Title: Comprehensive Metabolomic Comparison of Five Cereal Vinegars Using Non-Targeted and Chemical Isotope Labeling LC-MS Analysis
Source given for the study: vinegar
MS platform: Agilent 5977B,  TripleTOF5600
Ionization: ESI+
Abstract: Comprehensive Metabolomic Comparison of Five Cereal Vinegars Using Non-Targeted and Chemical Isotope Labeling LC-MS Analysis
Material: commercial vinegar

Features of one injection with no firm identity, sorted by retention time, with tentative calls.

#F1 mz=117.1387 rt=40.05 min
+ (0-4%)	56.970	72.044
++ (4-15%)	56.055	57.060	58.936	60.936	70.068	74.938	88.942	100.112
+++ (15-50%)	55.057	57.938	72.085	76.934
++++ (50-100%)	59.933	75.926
C6H17N2+; most likely C6H16N2 as [M+H]+. No structure assigned. Some main peaks are unassigned, so the spectrum may be mixed.

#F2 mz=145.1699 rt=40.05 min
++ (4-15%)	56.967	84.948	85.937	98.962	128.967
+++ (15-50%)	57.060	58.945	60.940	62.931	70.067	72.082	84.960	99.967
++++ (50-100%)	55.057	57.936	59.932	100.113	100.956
C8H21N2+; most likely C8H20N2 as [M+H]+. No structure assigned. Some main peaks are unassigned, so the spectrum may be mixed.

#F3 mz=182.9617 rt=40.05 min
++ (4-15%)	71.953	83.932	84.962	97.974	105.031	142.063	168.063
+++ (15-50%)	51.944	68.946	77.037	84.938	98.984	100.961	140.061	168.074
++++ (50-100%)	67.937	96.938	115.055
Likely inorganic or metal-containing ion.

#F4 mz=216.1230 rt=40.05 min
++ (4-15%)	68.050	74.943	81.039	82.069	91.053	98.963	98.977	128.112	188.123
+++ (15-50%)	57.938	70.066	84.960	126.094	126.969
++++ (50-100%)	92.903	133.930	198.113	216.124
Ion formula probably C10H18NO4+. Some main peaks are unassigned, so the spectrum may be mixed.

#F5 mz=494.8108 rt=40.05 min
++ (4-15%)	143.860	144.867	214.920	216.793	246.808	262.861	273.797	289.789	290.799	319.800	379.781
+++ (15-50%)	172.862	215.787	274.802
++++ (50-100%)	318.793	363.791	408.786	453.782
Likely inorganic or metal-containing ion.

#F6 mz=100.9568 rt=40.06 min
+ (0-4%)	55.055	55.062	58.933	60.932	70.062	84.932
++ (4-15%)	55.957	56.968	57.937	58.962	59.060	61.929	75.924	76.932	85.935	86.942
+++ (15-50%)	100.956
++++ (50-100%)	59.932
Likely inorganic or metal-containing ion.

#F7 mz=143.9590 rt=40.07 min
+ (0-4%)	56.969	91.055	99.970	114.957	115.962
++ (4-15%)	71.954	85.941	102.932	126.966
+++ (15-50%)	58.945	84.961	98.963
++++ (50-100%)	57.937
Likely inorganic or metal-containing ion.

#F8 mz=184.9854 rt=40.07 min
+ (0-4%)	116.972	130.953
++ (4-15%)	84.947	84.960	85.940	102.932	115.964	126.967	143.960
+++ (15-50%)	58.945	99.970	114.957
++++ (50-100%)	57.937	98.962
Likely inorganic or metal-containing ion.

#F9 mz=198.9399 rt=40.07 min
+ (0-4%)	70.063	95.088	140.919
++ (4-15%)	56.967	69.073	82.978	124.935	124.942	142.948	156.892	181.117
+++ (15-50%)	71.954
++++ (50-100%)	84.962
Likely inorganic or metal-containing ion.

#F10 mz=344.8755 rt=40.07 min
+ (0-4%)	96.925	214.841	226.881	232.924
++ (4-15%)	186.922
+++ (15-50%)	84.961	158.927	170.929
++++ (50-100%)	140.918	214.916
Likely inorganic or metal-containing ion.

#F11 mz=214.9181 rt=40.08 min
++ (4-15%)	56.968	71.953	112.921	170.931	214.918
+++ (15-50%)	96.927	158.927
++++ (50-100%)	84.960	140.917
Likely inorganic or metal-containing ion.

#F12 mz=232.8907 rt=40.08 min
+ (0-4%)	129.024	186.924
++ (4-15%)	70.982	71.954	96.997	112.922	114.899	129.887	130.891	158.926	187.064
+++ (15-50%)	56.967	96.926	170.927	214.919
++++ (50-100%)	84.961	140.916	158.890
Likely inorganic or metal-containing ion.

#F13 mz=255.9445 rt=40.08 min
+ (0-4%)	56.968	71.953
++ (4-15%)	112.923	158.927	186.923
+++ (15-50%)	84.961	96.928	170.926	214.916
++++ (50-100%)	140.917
Likely inorganic or metal-containing ion.

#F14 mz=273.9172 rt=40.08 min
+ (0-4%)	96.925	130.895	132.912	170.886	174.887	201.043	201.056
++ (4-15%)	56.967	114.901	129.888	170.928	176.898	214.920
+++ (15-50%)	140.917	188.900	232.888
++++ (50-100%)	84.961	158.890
Likely inorganic or metal-containing ion.

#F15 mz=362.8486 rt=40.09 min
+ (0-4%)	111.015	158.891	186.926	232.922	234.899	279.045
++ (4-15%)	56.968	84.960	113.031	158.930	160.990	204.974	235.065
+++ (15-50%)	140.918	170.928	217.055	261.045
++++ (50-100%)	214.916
Likely inorganic or metal-containing ion.

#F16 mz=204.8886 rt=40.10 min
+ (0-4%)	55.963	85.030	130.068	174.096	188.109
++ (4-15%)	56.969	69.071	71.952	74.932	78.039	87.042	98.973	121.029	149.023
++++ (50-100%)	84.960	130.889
Likely inorganic or metal-containing ion.

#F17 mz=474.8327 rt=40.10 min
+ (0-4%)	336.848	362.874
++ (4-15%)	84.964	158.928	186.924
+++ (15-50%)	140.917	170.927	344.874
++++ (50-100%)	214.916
Likely inorganic or metal-containing ion.

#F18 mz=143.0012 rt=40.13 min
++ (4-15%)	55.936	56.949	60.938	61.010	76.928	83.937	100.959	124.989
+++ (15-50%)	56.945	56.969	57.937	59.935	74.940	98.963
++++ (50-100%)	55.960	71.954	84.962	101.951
Likely inorganic or metal-containing ion.

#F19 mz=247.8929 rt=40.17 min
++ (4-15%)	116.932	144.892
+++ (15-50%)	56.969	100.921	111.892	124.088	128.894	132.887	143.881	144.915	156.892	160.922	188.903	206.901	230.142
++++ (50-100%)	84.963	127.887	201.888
Likely inorganic or metal-containing ion.

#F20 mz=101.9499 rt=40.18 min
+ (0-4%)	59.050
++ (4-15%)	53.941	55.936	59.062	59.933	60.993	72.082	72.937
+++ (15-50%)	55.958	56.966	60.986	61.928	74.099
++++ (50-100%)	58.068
Likely inorganic or metal-containing ion.

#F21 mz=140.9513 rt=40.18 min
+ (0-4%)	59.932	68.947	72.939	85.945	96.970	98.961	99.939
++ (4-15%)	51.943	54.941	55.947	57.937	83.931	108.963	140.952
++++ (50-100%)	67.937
Likely inorganic or metal-containing ion.

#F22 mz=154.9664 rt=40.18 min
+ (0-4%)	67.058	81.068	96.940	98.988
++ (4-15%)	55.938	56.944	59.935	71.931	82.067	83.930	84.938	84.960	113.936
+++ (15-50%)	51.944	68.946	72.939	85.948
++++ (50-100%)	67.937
Likely inorganic or metal-containing ion.

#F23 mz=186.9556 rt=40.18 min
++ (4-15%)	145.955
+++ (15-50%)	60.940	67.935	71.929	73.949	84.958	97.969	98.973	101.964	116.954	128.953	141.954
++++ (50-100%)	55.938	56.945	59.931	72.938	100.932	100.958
Likely inorganic or metal-containing ion.

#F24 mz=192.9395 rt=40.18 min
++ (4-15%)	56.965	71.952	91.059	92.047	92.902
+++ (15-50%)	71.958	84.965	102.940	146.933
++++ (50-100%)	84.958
Likely inorganic or metal-containing ion. A better scan would help confirm this.

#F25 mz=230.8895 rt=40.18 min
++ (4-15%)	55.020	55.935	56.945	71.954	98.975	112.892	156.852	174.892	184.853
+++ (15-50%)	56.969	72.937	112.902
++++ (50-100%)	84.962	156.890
Likely inorganic or metal-containing ion.
